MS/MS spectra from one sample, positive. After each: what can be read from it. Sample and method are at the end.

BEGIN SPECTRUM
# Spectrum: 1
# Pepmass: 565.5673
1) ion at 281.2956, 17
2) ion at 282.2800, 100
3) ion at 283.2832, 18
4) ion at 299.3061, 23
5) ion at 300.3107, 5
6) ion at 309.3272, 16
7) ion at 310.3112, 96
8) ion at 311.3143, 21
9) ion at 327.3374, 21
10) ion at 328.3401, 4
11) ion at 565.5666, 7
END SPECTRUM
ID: Likely N-[2-(hexadecanoylamino)ethyl]octadecanamide, CCCCCCCCCCCCCCCCCC(=O)NCCNC(=O)CCCCCCCCCCCCCCC or a close isomer (C36H72N2O2, [M+H]+). Likely class: Fatty Acyls. Observed at 602 s.
Peak assignments: 281.2956 C18H37N2+ | 282.2800 C18H36NO+ | 299.3061 C18H39N2O+ | 309.3272 C20H41N2+ | 310.3112 C20H40NO+ | 327.3374 C20H43N2O+ | 565.5666 C36H73N2O2+ precursor
Structure candidates for C36H72N2O2 [M+H]+, most likely first: N-[2-(hexadecanoylamino)ethyl]octadecanamide, CCCCCCCCCCCCCCCCCC(=O)NCCNC(=O)CCCCCCCCCCCCCCC: 73% | something else: 27%

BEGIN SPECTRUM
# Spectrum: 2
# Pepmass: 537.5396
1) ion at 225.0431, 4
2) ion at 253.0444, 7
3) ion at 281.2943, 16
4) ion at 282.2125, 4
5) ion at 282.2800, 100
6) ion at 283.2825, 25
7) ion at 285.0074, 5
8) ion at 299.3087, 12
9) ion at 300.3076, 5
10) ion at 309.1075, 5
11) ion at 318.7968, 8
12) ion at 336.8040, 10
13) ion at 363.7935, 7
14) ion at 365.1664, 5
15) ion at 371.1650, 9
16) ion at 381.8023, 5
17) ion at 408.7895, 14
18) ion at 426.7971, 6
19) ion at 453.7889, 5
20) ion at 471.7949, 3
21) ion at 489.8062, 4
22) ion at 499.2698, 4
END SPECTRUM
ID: [M+H]+ of C34H68N2O2; a weak lead is N-[2-(hexadecanoylamino)ethyl]hexadecanamide, CCCCCCCCCCCCCCCC(=O)NCCNC(=O)CCCCCCCCCCCCCCC or something close to it. Likely class: Fatty Acyls. Observed at 634 s.
Peak assignments: 282.2800 C18H36NO+
Structure candidates for C34H68N2O2 [M+H]+, most likely first: N-[2-(hexadecanoylamino)ethyl]hexadecanamide, CCCCCCCCCCCCCCCC(=O)NCCNC(=O)CCCCCCCCCCCCCCC: 64% | something else: 36%

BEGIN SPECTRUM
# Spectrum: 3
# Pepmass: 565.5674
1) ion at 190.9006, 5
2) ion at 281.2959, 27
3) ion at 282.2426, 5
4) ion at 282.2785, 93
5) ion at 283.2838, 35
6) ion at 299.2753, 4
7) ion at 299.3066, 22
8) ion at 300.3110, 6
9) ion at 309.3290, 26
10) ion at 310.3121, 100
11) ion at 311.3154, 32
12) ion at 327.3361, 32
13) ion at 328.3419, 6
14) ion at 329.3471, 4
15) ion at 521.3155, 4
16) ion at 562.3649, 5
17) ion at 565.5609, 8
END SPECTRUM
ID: Ion formula probably C36H73N2O2+. This spectrum alone may not be enough to confirm it. Observed at 636 s.

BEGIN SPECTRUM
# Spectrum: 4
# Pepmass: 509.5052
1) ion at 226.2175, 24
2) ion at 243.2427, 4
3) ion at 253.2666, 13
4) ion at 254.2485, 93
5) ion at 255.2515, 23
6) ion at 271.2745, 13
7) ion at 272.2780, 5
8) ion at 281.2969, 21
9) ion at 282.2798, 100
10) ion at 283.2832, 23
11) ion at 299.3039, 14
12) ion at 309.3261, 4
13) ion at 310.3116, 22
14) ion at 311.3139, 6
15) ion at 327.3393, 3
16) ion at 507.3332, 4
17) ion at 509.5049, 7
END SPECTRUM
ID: [M+H]+ of C32H64N2O2; a weak lead is N-[2-(tetradecanoylamino)ethyl]hexadecanamide, CCCCCCCCCCCCCCCC(=O)NCCNC(=O)CCCCCCCCCCCCC or something close to it. Likely class: Fatty Acyls. Observed at 643 s.
Peak assignments: 226.2175 C14H28NO+ | 243.2427 C14H31N2O+ | 254.2485 C16H32NO+ | 271.2745 C16H35N2O+ | 281.2969 C18H37N2+ | 282.2798 C18H36NO+ | 309.3261 C20H41N2+ | 310.3116 C20H40NO+ | 509.5049 C32H65N2O2+ precursor
Structure candidates for C32H64N2O2 [M+H]+, most likely first: N-[2-(tetradecanoylamino)ethyl]hexadecanamide, CCCCCCCCCCCCCCCC(=O)NCCNC(=O)CCCCCCCCCCCCC: 50% | something else: 50%

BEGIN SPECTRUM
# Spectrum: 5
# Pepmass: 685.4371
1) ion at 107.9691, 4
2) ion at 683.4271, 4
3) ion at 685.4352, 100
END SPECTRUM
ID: Ion formula C42H63NaO4P+; adduct and structure open. Another ion of the same compound would help confirm this. Observed at 684 s.

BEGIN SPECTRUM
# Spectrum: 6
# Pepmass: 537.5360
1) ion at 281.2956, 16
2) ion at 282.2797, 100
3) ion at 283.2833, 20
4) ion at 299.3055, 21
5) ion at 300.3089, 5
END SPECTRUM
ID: [M+H]+ of C34H68N2O2; a weak lead is N-[2-(hexadecanoylamino)ethyl]hexadecanamide, CCCCCCCCCCCCCCCC(=O)NCCNC(=O)CCCCCCCCCCCCCCC or something close to it. Likely class: Fatty Acyls. Observed at 694 s.
Peak assignments: 281.2956 C18H37N2+ | 282.2797 C18H36NO+ | 299.3055 C18H39N2O+
Structure candidates for C34H68N2O2 [M+H]+, most likely first: N-[2-(hexadecanoylamino)ethyl]hexadecanamide, CCCCCCCCCCCCCCCC(=O)NCCNC(=O)CCCCCCCCCCCCCCC: 68% | something else: 32%

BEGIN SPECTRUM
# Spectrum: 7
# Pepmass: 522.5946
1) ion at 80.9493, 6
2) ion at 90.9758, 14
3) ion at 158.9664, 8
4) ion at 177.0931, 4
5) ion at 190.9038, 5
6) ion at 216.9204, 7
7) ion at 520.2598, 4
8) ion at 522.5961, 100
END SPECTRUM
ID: Reads as inorganic or metal-containing ion. Observed at 717 s.

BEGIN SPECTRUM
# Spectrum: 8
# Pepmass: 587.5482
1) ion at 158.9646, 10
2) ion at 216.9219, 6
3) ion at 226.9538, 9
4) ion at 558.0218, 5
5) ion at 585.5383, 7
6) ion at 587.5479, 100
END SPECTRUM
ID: Reads as inorganic or metal-containing ion. Observed at 717 s.

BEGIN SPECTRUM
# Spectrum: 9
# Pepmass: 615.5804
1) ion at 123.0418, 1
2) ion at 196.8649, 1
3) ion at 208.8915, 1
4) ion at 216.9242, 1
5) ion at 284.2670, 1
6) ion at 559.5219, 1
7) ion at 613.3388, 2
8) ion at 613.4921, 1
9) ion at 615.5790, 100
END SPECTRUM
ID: Reads as inorganic or metal-containing ion. This scan alone may not settle the call. Observed at 722 s.

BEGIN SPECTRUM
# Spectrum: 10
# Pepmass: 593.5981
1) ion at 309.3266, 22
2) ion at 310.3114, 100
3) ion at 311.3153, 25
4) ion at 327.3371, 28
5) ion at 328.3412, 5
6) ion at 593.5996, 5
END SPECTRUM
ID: Likely CCCCCCCCCCCCCCCCCC(=O)NCCNC(=O)CCCCCCCCCCCCCCCCC or a close isomer (C38H76N2O2, [M+H]+). Likely class: Fatty Acyls. Observed at 725 s.
Peak assignments: 309.3266 C20H41N2+ | 310.3114 C20H40NO+ | 327.3371 C20H43N2O+ | 593.5996 C38H77N2O2+ precursor
Structure candidates for C38H76N2O2 [M+H]+, most likely first: CCCCCCCCCCCCCCCCCC(=O)NCCNC(=O)CCCCCCCCCCCCCCCCC: 75% | something else: 25%

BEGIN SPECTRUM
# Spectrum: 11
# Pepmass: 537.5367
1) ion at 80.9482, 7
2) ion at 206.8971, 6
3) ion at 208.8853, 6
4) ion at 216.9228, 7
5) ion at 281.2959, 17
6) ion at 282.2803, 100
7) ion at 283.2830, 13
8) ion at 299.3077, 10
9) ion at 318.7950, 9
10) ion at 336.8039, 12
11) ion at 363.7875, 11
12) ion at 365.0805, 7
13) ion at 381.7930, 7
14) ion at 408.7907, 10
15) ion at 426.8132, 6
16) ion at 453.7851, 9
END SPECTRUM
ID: [M+H]+ of C34H68N2O2; a weak lead is N-[2-(hexadecanoylamino)ethyl]hexadecanamide, CCCCCCCCCCCCCCCC(=O)NCCNC(=O)CCCCCCCCCCCCCCC or something close to it. Likely class: Fatty Acyls. Observed at 726 s.
Peak assignments: 281.2959 C18H37N2+ | 282.2803 C18H36NO+ | 299.3077 C18H39N2O+
Structure candidates for C34H68N2O2 [M+H]+, most likely first: N-[2-(hexadecanoylamino)ethyl]hexadecanamide, CCCCCCCCCCCCCCCC(=O)NCCNC(=O)CCCCCCCCCCCCCCC: 68% | something else: 32%

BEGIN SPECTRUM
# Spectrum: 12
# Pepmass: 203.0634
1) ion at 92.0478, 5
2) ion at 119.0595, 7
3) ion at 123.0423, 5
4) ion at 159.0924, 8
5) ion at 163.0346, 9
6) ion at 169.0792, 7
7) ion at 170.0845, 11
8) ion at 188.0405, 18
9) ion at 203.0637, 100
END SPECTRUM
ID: Ion formula probably C11H11N2S+. Observed at 728 s.
Peak assignments: 159.0924 C10H11N2+ loss of CS | 170.0845 C11H10N2+• | 188.0405 C10H8N2S+• | 203.0637 C11H11N2S+ precursor
Structure candidates, most likely first: 1,6-dimethyl-[1,3]thiazolo[3,2-a]benzimidazole, Cc1ccc2c(c1)nc1scc(C)n12 as [M+H]+: 15% | Cc1ccc2nc3scc(C)n3c2c1 as [M+H]+ (in silico): 7% | 3-methyl-4H-[1,3]thiazino[3,2-a]benzimidazole, CC1=CSc2nc3ccccc3n2C1 as [M+H]+: 7% | 1,4-dimethyl-[1,3]thiazolo[3,2-a]benzimidazol-4-ium, Cc1csc2n1c1ccccc1[n+]2C as [M]+: 3% | something else: 68%

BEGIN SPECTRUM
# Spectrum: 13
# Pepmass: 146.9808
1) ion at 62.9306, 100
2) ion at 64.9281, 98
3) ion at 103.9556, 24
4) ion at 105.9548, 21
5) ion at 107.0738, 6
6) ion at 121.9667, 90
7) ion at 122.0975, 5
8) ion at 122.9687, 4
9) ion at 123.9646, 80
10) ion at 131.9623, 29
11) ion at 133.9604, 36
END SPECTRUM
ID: Reads as inorganic or metal-containing ion. Observed at 729 s.

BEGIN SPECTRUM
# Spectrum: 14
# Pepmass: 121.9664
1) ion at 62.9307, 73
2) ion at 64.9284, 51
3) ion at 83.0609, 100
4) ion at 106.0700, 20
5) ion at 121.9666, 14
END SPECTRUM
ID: Reads as inorganic or metal-containing ion. This scan alone may not settle the call. Observed at 729 s.

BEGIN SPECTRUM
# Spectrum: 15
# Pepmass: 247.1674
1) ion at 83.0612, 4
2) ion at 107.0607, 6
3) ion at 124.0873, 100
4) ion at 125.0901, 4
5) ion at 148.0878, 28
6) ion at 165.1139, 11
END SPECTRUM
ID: Ion formula probably C12H19N6+. Observed at 729 s.
Peak assignments: 83.0612 C4H7N2+ | 107.0607 C6H7N2+ | 124.0873 C6H10N3+ | 148.0878 C8H10N3+ loss of C4H9N3 | 165.1139 C8H13N4+ loss of C4H6N2

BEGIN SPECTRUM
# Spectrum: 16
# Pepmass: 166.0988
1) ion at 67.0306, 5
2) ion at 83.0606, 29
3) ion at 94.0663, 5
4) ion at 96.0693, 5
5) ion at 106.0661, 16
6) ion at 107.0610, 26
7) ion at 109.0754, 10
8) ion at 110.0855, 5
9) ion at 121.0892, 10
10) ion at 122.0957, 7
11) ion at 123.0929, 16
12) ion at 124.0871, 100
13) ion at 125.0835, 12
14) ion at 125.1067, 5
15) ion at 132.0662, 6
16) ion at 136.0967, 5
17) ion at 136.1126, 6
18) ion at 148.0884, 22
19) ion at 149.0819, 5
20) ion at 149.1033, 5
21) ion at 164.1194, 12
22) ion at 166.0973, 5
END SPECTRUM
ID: Precursor loses H2O to 148.0884, HNCO to 123.0929. Low-mass fragments fit 124.0871 C6H10N3+, 107.0610 C6H7N2+, 106.0661 C7H8N+, 83.0606 C4H7N2+. Observed at 730 s.

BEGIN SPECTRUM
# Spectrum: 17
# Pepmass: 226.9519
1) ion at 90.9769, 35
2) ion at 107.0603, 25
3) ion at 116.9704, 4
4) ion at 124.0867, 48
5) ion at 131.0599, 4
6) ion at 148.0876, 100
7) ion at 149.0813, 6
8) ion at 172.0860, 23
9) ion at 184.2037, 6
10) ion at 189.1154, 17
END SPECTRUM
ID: Reads as inorganic or metal-containing ion. This scan alone may not settle the call. Observed at 731 s.

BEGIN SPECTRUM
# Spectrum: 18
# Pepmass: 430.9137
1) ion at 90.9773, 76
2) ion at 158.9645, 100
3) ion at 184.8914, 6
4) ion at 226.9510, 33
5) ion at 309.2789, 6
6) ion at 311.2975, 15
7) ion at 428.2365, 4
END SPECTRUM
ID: Probably not a sample metabolite as such: salt cluster ion, C6H6O12Na7+. Observed at 731 s.

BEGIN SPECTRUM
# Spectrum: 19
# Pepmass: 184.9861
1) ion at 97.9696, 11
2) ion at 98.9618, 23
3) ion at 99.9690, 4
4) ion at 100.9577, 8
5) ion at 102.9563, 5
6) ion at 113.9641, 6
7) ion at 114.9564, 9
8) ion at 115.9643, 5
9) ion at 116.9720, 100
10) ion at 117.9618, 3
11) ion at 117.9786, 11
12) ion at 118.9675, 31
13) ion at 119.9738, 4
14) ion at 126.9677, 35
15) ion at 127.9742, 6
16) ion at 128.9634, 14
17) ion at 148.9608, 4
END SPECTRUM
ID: Reads as inorganic or metal-containing ion. Observed at 736 s.

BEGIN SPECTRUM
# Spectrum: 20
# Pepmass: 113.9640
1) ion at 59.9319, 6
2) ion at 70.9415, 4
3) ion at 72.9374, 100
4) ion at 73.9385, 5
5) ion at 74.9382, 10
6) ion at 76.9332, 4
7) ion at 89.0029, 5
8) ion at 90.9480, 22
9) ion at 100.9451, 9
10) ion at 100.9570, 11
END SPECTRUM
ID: Reads as inorganic or metal-containing ion. Observed at 738 s.

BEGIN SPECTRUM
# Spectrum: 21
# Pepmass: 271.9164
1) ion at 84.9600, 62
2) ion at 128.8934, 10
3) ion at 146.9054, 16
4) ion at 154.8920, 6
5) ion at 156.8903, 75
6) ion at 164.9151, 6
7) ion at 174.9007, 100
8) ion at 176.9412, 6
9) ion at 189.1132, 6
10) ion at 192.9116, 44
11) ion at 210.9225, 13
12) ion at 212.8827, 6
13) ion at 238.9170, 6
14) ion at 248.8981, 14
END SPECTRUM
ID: Reads as inorganic or metal-containing ion. Observed at 742 s.

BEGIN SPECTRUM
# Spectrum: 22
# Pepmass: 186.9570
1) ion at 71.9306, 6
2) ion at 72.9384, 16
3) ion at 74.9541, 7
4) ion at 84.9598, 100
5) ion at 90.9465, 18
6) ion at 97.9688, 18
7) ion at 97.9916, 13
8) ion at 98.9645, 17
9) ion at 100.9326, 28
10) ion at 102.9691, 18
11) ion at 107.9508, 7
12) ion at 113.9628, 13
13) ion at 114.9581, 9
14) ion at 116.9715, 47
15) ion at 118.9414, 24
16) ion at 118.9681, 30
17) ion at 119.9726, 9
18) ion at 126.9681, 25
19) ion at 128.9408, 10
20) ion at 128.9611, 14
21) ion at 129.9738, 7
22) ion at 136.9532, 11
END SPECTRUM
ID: Reads as inorganic or metal-containing ion. Observed at 743 s.

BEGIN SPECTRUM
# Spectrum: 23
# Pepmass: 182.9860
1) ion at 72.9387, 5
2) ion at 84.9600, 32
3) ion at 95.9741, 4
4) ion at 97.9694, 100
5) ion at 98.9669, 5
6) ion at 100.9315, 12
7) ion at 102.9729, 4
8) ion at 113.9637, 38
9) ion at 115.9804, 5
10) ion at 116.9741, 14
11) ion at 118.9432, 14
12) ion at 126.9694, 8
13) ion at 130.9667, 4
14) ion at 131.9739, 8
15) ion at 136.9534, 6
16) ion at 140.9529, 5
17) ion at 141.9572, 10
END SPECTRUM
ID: Reads as inorganic or metal-containing ion. Observed at 745 s.

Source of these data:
Organism: Acinonyx jubatus
Instrument: maXis
Preparation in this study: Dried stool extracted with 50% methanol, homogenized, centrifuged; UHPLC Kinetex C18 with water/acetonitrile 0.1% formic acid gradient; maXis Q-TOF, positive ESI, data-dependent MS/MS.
Health: healthy
Material: feces
Study: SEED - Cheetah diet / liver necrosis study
Tags: cheetah, liver, diet, food, fecal
